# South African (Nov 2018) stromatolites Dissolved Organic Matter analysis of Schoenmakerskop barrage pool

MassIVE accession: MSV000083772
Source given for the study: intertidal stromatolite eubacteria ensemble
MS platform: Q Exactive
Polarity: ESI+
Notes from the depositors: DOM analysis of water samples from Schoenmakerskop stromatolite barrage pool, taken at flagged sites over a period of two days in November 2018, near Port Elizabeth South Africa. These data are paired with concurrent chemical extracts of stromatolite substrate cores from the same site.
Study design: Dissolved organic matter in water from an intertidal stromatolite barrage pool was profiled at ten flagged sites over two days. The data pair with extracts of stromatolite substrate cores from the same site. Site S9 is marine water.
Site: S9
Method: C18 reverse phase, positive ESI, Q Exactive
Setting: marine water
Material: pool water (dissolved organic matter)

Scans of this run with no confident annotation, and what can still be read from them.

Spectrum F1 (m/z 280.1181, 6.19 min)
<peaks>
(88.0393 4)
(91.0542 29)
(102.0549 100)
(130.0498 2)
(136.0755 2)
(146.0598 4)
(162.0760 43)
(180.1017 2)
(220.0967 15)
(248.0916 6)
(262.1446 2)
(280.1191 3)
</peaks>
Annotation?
Tentatively dimethyl (2R)-2-[(2-phenylacetyl)amino]butanedioate, COC(=O)CC(NC(=O)Cc1ccccc1)C(=O)OC (C14H17NO5, [M+H]+). Class: Carboxylic acids and derivatives. (p = 0.55).
Peaks: 91.0542 = C7H7+; 102.0549 = C4H8NO2+; 162.0760 = C6H12NO4+; 220.0967 = C12H14NO3+; 248.0916 = C13H14NO4+; 280.1191 = C14H18NO5+ (precursor)
Possible structures for C14H17NO5 [M+H]+ (probability): 55% dimethyl (2R)-2-[(2-phenylacetyl)amino]butanedioate, COC(=O)CC(NC(=O)Cc1ccccc1)C(=O)OC; 45% something else

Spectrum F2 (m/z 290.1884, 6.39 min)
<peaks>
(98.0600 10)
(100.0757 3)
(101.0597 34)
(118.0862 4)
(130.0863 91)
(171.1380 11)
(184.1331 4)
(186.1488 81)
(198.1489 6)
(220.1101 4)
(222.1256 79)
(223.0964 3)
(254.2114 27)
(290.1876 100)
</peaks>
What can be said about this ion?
Candidate ion formulas, none certain: C14H29NO3P+ (score 0.27, explains 85%). Losses from the precursor: HCl to 254.2114, C5H8 to 222.1256. By mass alone: 171.1380 C10H19O2+, 130.0863 C6H12NO2+, 101.0597 C5H9O2+, 98.0600 C5H8NO+.

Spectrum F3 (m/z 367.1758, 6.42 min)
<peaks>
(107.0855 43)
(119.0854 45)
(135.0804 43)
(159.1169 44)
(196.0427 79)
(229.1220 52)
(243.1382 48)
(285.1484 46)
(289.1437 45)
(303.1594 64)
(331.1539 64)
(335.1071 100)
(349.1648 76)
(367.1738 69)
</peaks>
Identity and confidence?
Tentative composition C19H27O7+. (p = 0.66).
Peaks: 107.0855 = C8H11+; 119.0854 = C9H11+; 135.0804 = C9H11O+; 159.1169 = C12H15+; 229.1220 = C15H17O2+; 243.1382 = C16H19O2+; 285.1484 = C18H21O3+; 289.1437 = C17H21O4+; 303.1594 = C18H23O4+; 331.1539 = C19H23O5+; 349.1648 = C19H25O6+; 367.1738 = C19H27O7+ (precursor)

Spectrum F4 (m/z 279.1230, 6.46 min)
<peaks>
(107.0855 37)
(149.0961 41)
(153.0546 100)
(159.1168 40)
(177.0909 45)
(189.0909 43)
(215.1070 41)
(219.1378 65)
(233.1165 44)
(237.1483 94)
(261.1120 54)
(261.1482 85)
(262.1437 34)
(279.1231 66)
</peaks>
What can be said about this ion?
C15H19O5+; most likely C15H18O5 as [M+H]+. No structure assigned. This scan alone may not settle the call. (p = 0.88).
Peaks: 107.0855 = C8H11+; 149.0961 = C10H13O+; 153.0546 = C8H9O3+; 159.1168 = C12H15+; 177.0909 = C11H13O2+; 189.0909 = C12H13O2+; 215.1070 = C14H15O2+; 233.1165 = C14H17O3+; 261.1120 = C15H17O4+; 279.1231 = C15H19O5+ (precursor)

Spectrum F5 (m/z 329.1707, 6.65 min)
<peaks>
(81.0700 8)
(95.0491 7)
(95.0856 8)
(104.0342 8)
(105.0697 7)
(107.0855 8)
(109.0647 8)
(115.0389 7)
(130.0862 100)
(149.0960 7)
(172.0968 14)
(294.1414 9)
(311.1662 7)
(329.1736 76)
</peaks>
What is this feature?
Candidate ion formulas, none certain: C15H25N2O6+ (score 0.58, explains 91%). The first would be C15H24N2O6 as [M+H]+. Under C15H25N2O6+: fragment formulas: 172.0968 C8H14NO3+, 149.0960 C10H13O+, 130.0862 C6H12NO2+, 115.0389 C5H7O3+, 109.0647 C7H9O+, 107.0855 C8H11+, 105.0697 C8H9+, 104.0342 C3H6NO3+, 95.0856 C7H11+, 95.0491 C6H7O+, 81.0700 C6H9+.

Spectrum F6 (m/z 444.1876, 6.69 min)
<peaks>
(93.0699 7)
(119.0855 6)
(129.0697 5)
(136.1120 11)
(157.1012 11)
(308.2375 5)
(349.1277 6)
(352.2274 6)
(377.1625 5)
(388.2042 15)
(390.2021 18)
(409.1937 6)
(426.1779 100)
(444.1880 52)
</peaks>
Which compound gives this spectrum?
Losses from the precursor: H2O to 426.1779. By mass alone: 157.1012 C12H13+, 136.1120 C9H14N+, 129.0697 C10H9+, 119.0855 C9H11+, 93.0699 C7H9+.

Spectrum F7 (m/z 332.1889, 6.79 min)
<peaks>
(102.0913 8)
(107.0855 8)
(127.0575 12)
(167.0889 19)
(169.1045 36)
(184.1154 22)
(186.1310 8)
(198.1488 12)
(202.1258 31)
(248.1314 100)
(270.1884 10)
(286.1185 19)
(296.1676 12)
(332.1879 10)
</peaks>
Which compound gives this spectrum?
C16H30NO4S+; most likely C16H29NO4S as [M+H]+. No structure assigned. (p = 0.88).
Peaks: 102.0913 = C5H12NO+; 107.0855 = C8H11+; 127.0575 = C7H11S+; 167.0889 = C10H15S+; 169.1045 = C10H17S+; 184.1154 = C10H18NS+; 186.1310 = C10H20NS+; 198.1488 = C11H20NO2+; 202.1258 = C10H20NOS+; 248.1314 = C11H22NO3S+; 270.1884 = C15H28NOS+; 296.1676 = C16H26NO2S+; 332.1879 = C16H30NO4S+ (precursor)

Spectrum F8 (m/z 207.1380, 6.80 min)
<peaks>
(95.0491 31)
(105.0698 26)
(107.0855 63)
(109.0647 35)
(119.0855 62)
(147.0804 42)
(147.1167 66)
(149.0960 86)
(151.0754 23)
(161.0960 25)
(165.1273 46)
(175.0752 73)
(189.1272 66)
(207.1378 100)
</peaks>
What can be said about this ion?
C13H19O2+; most likely C13H18O2 as [M+H]+. No structure assigned. (p = 0.78).
Peaks: 95.0491 = C6H7O+; 105.0698 = C8H9+; 107.0855 = C8H11+; 109.0647 = C7H9O+; 119.0855 = C9H11+; 147.0804 = C10H11O+; 147.1167 = C11H15+; 149.0960 = C10H13O+; 151.0754 = C9H11O2+; 161.0960 = C11H13O+; 165.1273 = C11H17O+; 189.1272 = C13H17O+; 207.1378 = C13H19O2+ (precursor)
Possible structures for C13H18O2 [M+H]+ (probability): 7% 4-Oxo-b-ionone, CC(=O)C=CC1=C(C)C(=O)CCC1(C)C; 6% CC1=CCC2(O1)C(C)=CC(=O)CC2(C)C; 5% 3,5,5-trimethyl-4-[(E)-3-oxobut-1-enyl]cyclohex-3-en-1-one, CC(=O)C=CC1=C(C)CC(=O)CC1(C)C; 82% something else
